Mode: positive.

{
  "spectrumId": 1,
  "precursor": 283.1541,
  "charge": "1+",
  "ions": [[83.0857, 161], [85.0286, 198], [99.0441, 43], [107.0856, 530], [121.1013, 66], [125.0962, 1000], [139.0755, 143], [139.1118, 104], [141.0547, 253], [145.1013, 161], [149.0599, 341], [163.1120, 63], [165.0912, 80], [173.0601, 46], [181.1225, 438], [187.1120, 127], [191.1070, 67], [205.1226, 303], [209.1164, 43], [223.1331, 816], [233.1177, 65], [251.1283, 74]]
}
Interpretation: Likely formula C15H22O5 ([M+H]+, ion C15H23O5+). Eluted at 472 s.

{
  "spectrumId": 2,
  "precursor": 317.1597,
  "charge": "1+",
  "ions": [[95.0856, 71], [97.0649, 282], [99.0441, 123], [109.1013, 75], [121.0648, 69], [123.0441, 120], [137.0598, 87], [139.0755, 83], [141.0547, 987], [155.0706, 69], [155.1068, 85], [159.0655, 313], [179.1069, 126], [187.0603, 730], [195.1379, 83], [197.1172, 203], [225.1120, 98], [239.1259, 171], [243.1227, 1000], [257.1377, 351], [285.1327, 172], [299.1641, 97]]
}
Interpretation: Likely formula C15H24O7 ([M+H]+, ion C15H25O7+). Eluted at 458 s.

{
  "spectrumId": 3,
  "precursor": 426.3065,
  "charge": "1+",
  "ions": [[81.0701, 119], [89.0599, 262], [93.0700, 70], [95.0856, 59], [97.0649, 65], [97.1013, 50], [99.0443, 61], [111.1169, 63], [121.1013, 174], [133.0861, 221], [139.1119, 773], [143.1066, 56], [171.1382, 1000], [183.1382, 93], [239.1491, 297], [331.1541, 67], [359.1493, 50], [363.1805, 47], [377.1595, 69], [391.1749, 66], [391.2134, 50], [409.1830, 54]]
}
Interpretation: Main product ions: 171.1382 C10H19O2+, 139.1119 C9H15O+. Likely formula C20H40O8 ([M+NH4]+, ion C20H44NO8+). Eluted at 492 s.

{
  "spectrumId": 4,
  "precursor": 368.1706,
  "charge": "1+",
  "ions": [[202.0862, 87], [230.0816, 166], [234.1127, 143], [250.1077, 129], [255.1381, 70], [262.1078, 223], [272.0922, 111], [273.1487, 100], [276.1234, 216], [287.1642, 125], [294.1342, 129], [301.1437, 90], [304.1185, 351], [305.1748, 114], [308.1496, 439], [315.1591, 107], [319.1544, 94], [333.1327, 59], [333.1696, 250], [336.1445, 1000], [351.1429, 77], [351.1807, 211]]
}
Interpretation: Likely formula C18H25NO7 ([M+H]+, ion C18H26NO7+). Eluted at 445 s.

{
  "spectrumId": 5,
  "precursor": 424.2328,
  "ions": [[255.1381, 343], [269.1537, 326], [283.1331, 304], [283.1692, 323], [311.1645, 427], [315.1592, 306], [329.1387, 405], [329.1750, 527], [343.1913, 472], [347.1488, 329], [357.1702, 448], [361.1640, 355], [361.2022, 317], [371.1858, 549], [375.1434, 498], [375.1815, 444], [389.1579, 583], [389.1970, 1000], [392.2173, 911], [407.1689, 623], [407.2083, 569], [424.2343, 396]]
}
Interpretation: Fragments: 389.1970 C22H29O6+, 371.1858 C22H27O5+. Likely formula C22H30O7 ([M+NH4]+, ion C22H34NO7+). Eluted at 457 s.

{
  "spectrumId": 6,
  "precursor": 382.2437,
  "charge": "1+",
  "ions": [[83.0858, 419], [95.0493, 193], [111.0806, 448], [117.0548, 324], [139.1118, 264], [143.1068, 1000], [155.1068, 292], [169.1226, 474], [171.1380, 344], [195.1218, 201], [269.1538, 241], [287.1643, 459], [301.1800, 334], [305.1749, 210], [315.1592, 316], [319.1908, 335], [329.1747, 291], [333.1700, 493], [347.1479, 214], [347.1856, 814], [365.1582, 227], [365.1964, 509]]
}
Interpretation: Composition C17H36NO8+; not identified further. A better scan would help confirm this. Much of the strong signal is not assigned to this ion. Eluted at 491 s.

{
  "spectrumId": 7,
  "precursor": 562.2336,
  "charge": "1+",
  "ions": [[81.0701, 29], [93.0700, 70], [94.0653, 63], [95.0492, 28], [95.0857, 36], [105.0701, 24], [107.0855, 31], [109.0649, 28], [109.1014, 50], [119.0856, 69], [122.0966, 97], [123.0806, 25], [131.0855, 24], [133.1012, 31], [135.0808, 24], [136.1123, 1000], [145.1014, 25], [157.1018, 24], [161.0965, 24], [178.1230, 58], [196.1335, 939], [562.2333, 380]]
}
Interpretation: Tentative formulas, best first: C21H40NO16+ 0.49; C34H32N3O5+ 0.09. Low-mass fragments fit 136.1123 C9H14N+, 122.0966 C8H12N+, 119.0856 C9H11+, 109.1014 C8H13+, 94.0653 C6H8N+, 93.0700 C7H9+. Eluted at 466 s.

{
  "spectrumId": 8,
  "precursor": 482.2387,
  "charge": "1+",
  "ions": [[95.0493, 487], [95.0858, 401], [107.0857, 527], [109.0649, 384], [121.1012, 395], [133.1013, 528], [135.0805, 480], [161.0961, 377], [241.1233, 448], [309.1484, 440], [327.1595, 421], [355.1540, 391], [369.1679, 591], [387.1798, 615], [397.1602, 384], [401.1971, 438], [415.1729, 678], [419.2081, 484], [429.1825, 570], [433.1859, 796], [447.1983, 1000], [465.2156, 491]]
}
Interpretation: Composition C24H36NO9+; not identified further. Eluted at 457 s.

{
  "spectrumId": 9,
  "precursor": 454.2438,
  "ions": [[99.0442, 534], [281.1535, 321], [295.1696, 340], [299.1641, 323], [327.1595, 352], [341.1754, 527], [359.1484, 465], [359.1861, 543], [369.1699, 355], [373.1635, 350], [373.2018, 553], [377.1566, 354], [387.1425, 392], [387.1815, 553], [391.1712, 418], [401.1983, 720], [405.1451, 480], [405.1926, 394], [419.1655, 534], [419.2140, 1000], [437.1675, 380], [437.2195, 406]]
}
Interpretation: Peaks explained: 387.1815 C22H27O6+, 373.2018 C22H29O5+, 359.1861 C21H27O5+, 359.1484 C20H23O6+, 341.1754 C21H25O4+, 99.0442 C5H7O2+. Likely formula C23H32O8 ([M+NH4]+, ion C23H36NO8+). Eluted at 448 s.

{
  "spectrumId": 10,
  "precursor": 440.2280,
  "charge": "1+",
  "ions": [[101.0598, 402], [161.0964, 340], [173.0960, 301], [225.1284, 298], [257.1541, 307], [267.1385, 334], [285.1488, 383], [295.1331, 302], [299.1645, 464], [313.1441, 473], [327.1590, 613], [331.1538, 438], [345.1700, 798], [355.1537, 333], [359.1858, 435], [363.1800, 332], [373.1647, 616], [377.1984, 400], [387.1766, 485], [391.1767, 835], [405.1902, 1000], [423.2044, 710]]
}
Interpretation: Composition C22H34NO8+; not identified further. A better scan would help confirm this. Eluted at 474 s.

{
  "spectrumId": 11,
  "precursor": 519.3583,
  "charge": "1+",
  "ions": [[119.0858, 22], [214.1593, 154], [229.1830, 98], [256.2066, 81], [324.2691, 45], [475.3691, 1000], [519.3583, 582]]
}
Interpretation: Fragment formulas: 475.3691 C32H47N2O+, 324.2691 C23H34N+, 256.2066 C18H26N+, 214.1593 C15H20N+. Likely formula C33H46N2O3 ([M+H]+, ion C33H47N2O3+). Eluted at 491 s.

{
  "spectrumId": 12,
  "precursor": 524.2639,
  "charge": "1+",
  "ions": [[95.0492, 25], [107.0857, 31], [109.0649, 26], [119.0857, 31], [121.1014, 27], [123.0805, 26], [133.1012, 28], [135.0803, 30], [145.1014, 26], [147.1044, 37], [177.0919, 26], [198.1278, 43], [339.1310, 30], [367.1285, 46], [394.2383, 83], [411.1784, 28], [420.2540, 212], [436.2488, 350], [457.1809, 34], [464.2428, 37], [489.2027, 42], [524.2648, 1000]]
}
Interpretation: Tentative formulas, best first: C30H38NO7+ 0.23. Mass differences fit C2H4O2 to 464.2428. Low-mass fragments fit 145.1014 C11H13+, 135.0803 C9H11O+, 133.1012 C10H13+, 123.0805 C8H11O+, 121.1014 C9H13+, 119.0857 C9H11+, 109.0649 C7H9O+, 107.0857 C8H11+. Eluted at 452 s.

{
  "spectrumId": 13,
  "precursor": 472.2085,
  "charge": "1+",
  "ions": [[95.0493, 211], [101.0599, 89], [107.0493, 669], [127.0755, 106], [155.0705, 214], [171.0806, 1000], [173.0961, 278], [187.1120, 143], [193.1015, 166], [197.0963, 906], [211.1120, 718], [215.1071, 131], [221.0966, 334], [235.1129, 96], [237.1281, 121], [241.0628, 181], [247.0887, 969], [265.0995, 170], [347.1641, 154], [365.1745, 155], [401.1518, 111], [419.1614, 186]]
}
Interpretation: Fragment formulas: 247.0887 C15H16ClO+, 211.1120 C15H15O+, 197.0963 C14H13O+, 171.0806 C12H11O+. Tentative composition C23H35ClNO7+. Eluted at 451 s.

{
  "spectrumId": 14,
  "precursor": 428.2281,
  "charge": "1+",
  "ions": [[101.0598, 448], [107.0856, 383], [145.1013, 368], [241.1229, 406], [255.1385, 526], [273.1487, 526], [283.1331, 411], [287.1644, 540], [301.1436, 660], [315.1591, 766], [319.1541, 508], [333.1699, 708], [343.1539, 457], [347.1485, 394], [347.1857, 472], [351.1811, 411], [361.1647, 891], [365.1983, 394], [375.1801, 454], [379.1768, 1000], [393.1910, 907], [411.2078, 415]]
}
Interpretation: Peaks explained: 393.1910 C21H29O7+, 361.1647 C20H25O6+, 333.1699 C19H25O5+, 315.1591 C19H23O4+, 301.1436 C18H21O4+, 287.1644 C18H23O3+. Likely formula C21H30O8 ([M+NH4]+, ion C21H34NO8+). Eluted at 471 s.

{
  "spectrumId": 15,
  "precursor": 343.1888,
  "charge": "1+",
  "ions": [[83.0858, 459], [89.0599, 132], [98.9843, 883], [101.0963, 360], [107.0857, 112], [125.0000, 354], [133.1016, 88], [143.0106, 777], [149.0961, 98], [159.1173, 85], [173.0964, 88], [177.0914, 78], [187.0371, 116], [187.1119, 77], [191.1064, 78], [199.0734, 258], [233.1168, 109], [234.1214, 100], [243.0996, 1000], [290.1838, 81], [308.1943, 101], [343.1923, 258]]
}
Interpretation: Peaks explained: 243.0996 C8H20O6P+, 98.9843 H4O4P+. [M+H]+ of C14H31O7P; best candidate, uncertain: bis(2-butoxyethyl) 2-hydroxyethyl phosphate, CCCCOCCOP(=O)(OCCO)OCCOCCCC. Likely class: Organic phosphoric acids and derivatives. Eluted at 483 s.
Possible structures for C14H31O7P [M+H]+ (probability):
- 0.59 bis(2-butoxyethyl) 2-hydroxyethyl phosphate, CCCCOCCOP(=O)(OCCO)OCCOCCCC
- 0.05 CCCCOCCOCCOP(=O)(O)OCCOCCCC (in silico)
- 0.36 something else

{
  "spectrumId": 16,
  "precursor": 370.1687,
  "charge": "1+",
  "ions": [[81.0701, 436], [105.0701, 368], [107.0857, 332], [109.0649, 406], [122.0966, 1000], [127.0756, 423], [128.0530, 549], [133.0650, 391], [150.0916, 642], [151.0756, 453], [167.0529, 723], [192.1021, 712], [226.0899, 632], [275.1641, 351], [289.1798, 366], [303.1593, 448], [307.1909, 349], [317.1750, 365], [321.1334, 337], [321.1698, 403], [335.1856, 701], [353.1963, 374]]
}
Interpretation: Likely formula C18H27NO5S ([M+H]+, ion C18H28NO5S+). Eluted at 481 s.

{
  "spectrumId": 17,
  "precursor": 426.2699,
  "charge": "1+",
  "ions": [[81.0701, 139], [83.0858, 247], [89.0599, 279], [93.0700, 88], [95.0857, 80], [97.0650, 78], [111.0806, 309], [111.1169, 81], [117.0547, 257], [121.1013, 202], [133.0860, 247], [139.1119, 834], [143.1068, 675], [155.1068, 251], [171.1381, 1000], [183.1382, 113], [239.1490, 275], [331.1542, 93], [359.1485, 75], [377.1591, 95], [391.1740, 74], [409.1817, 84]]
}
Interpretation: Likely formula C19H36O9 ([M+NH4]+, ion C19H40NO9+). A better scan would help confirm this. Eluted at 491 s.
Possible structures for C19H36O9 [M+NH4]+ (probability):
- 0.10 COC(=O)CCCCCCOCCOCCOCCOCCOCC(=O)OC (in silico)
- 0.90 something else

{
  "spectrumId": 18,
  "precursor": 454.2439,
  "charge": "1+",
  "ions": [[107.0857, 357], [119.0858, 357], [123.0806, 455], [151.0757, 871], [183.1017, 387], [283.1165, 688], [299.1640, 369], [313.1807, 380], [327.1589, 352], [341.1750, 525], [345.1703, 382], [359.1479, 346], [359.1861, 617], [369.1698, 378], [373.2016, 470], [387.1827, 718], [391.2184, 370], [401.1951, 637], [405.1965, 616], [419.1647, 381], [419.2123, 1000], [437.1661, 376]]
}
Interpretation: Likely formula C23H32O8 ([M+NH4]+, ion C23H36NO8+). Eluted at 469 s.

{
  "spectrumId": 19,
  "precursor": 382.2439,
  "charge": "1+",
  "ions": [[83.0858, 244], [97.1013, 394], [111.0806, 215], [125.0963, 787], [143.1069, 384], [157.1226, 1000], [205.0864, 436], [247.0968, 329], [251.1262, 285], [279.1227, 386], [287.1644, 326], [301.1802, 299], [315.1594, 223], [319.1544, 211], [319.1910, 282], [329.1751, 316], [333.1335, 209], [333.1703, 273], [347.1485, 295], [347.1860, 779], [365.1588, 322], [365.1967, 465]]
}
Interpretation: Composition C17H36NO8+; not identified further. A better scan would help confirm this. Eluted at 469 s.

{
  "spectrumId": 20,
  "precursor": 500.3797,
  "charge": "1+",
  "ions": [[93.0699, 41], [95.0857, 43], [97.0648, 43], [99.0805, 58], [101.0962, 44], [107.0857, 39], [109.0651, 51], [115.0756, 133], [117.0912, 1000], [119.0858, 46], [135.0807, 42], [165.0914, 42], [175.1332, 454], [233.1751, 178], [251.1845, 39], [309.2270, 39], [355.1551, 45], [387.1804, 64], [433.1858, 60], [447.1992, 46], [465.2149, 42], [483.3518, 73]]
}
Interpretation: Likely PPG (8), CC(O)COC(C)COC(C)COC(C)COC(C)COC(C)COC(C)COC(C)CO or a close isomer (C24H50O9, [M+NH4]+). Likely class: Organooxygen compounds. Eluted at 456 s.
Possible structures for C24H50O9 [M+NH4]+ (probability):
- 0.22 PPG (8), CC(O)COC(C)COC(C)COC(C)COC(C)COC(C)COC(C)COC(C)CO
- 0.78 something else

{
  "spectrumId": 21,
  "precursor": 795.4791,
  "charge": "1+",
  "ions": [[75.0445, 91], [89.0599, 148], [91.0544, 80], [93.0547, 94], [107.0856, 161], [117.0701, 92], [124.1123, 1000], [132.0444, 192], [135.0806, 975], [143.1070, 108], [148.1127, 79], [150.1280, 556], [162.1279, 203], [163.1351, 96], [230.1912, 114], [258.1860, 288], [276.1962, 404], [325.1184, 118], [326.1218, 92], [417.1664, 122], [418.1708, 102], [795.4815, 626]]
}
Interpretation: Low-mass fragments fit 162.1279 C11H16N+, 150.1280 C10H16N+, 143.1070 C8H15O2+, 135.0806 C9H11O+, 124.1123 C8H14N+, 107.0856 C8H11+, 93.0547 C3H9O3+, 89.0599 C4H9O2+. Eluted at 447 s.

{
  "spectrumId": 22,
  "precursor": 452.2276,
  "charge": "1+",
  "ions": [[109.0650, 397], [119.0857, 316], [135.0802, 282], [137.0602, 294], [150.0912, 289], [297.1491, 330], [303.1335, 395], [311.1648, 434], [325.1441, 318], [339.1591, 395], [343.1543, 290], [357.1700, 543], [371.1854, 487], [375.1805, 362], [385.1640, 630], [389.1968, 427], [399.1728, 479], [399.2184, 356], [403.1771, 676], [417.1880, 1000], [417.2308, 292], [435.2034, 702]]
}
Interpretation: Composition C23H34NO8+; not identified further. Eluted at 462 s.

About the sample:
Source given for the study: Ocean Environmental Samples
Mass spectrometer: Q Exactive
Method: Q Exactive
Project: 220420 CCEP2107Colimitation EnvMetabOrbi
